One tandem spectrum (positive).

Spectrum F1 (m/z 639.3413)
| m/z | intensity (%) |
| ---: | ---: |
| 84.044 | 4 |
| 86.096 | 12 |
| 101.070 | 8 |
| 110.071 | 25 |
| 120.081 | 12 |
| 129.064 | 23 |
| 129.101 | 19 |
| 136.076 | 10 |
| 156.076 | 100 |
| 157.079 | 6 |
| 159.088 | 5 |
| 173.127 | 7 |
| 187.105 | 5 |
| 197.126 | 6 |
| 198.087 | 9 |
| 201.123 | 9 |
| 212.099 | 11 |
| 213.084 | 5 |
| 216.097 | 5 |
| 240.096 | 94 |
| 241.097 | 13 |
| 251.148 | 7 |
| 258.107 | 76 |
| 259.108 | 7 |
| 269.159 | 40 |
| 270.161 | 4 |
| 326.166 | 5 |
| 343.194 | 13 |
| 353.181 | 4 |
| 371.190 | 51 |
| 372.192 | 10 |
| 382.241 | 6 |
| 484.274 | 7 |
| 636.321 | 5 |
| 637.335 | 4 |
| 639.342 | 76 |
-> Low-mass fragments fit 101.070 C4H9N2O+, 86.096 C5H12N+. No formula scored well. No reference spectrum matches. Retention 215 s.

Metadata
Source given for the study: food metagenome
MS platform: maXis
Study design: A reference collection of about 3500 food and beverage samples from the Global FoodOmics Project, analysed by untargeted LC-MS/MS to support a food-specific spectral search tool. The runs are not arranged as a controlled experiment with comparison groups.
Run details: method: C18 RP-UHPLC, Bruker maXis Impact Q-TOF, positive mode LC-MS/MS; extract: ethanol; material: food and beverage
Project: Global Foodomics dataset 3500
Tags: food
